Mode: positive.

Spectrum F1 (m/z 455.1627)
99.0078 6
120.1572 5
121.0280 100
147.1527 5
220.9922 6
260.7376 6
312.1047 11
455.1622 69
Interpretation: Candidate ion formulas, none certain: C18H28N2NaO10+ (score 0.37, explains 72%). By mass alone: 99.0078 C4H3O3+. Elutes at 2.2 min.

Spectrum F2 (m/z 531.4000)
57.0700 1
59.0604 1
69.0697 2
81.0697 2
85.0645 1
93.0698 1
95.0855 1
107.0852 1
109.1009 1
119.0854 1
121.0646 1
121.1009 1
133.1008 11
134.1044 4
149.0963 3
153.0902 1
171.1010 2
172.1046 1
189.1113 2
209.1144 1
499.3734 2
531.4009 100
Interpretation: Candidate ion formulas, none certain: C28H55N2O7+ (score 0.19, explains 94%). Precursor loses CH4O to 499.3734. By mass alone: 171.1010 C9H15O3+, 149.0963 C10H13O+, 133.1008 C10H13+, 119.0854 C9H11+, 109.1009 C8H13+, 107.0852 C8H11+, 95.0855 C7H11+, 93.0698 C7H9+, 85.0645 C5H9O+, 81.0697 C6H9+, 69.0697 C5H9+, 57.0700 C4H9+. Elutes at 7.8 min.

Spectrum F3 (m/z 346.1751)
86.0962 23 C5H12N+
95.0488 3
109.1008 4
119.0489 8 C8H7O+
123.0438 4
128.1067 39 C7H14NO+
145.0280 5 C9H5O2+
155.1175 5 C8H15N2O+
156.1016 3
163.0722 19
174.0545 100 C10H8NO2+
175.0580 6
177.0542 14 C10H9O3+
177.0878 4
191.0811 12 C10H11N2O2+
193.0490 4
239.1243 5
346.1729 5 C18H24N3O4+ (precursor)
Interpretation: C18H24N3O4+; most likely C18H23N3O4 as [M+H]+. No structure assigned. Elutes at 3.7 min.

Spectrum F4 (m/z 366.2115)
71.0490 27 C4H7O+
81.0698 14 C6H9+
95.0490 27 C6H7O+
109.1011 20 C8H13+
113.0594 96 C6H9O2+
119.0850 16 C9H11+
120.0806 9 C8H10N+
121.1011 18
123.0438 9 C7H7O2+
131.0697 18 C6H11O3+
141.0542 21 C7H9O3+
151.0727 39
173.0805 67 C8H13O4+
173.1279 26
175.0863 18
184.1694 29 C11H22NO+
189.1633 9 C14H21+
273.1452 15
291.1547 17
324.1543 16
329.2098 24
335.1819 100
Interpretation: Ion formula probably C16H32NO8+. Another ion of the same compound would help confirm this. Elutes at 3.2 min.

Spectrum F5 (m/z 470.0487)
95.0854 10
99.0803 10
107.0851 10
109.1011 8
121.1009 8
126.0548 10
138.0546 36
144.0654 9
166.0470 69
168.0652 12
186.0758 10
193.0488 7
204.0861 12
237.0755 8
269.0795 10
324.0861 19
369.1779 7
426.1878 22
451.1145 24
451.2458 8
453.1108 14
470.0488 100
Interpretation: By mass alone: 168.0652 C8H10NO3+, 144.0654 C6H10NO3+, 138.0546 C7H8NO2+, 126.0548 C6H8NO2+, 109.1011 C8H13+, 107.0851 C8H11+, 99.0803 C6H11O+, 95.0854 C7H11+. Elutes at 4.4 min.

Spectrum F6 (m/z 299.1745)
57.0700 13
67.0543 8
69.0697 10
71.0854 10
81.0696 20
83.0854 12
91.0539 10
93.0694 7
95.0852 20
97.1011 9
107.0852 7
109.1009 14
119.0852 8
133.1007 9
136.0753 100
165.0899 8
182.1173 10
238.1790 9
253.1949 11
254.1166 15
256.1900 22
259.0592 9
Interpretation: Candidate ion formulas, none certain: C18H23N2O2+ (score 0.53, explains 77%). The first would be C18H22N2O2 as [M+H]+. If C18H23N2O2+: fragment formulas: 254.1166 C16H16NO2+, 182.1173 C10H16NO2+, 165.0899 C10H13O2+, 136.0753 C8H10NO+, 133.1007 C10H13+, 119.0852 C9H11+, 109.1009 C8H13+, 107.0852 C8H11+, 97.1011 C7H13+, 95.0852 C7H11+, 93.0694 C7H9+, 91.0539 C7H7+, 83.0854 C6H11+, 81.0696 C6H9+, 71.0854 C5H11+, 69.0697 C5H9+, 67.0543 C5H7+, 57.0700 C4H9+. Precursor loses C2H7N to 254.1166. Elutes at 5.1 min.

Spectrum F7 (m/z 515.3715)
81.0695 1 C6H9+
251.0461 1
307.1092 1
319.2262 2 C20H31O3+
363.1702 1
429.2959 11 C25H42NaO4+ (loss of C5H10O)
429.3511 1
430.2998 2
474.2589 2
497.3574 6 C30H50NaO4+ (loss of H2O)
498.3613 2
515.3691 100 C30H52NaO5+ (precursor)
Interpretation: Ion formula probably C30H52NaO5+. A better scan would help confirm this. Elutes at 7.8 min.

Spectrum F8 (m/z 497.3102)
67.0542 26 C5H7+
85.0646 100 C5H9O+
95.0489 16 C6H7O+
95.0854 18 C7H11+
107.0853 15 C8H11+
113.0594 65 C6H9O2+
123.0801 19 C8H11O+
143.1064 24 C8H15O2+
145.1005 15 C11H13+
169.1008 16 C13H13+
223.1480 14 C17H19+
265.1583 18 C19H21O+
283.1690 48
301.1788 77
313.2151 35
319.1899 17 C19H27O4+
331.2271 16 C21H31O3+
407.2575 21 C27H35O3+ (loss of H10O5)
425.2664 31 C27H37O4+ (loss of H8O4)
443.2780 50 C27H39O5+ (loss of 3 H2O)
461.2875 43 C27H41O6+ (loss of 2 H2O)
479.2981 34 C27H43O7+ (loss of H2O)
Interpretation: C27H45O8+; most likely C27H44O8 as [M+H]+. No structure assigned. Elutes at 4.3 min.

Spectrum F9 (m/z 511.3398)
57.0701 1 C4H9+
59.0493 4 C3H7O+
67.0542 1 C5H7+
69.0699 1 C5H9+
81.0699 1 C6H9+
83.0858 1 C6H11+
87.0440 1 C4H7O2+
95.0856 1 C7H11+
109.1015 1 C8H13+
115.0754 1 C6H11O2+
117.0909 1 C6H13O2+
133.1012 1 C10H13+
135.0805 1 C9H11O+
135.1169 1 C10H15+
255.1594 1 C14H23O4+
313.2745 2
381.2553 1
444.2124 1
467.3482 2
493.3247 1
493.3865 1
511.3401 100 C32H47O5+ (precursor)
Interpretation: Ion formula probably C32H47O5+. Elutes at 7.6 min.

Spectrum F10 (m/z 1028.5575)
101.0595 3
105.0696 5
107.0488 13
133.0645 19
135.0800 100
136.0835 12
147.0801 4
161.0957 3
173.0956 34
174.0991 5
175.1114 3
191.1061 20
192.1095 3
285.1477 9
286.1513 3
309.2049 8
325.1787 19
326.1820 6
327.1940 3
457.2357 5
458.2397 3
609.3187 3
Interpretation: By mass alone: 135.0800 C9H11O+, 107.0488 C7H7O+, 105.0696 C8H9+. Elutes at 8.6 min.

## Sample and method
Species: Alternaria
MS platform: Q Exactive
This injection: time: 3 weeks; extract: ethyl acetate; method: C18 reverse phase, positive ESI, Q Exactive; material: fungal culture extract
Data set: Chemical and Genetic Fungal Diversity
MassIVE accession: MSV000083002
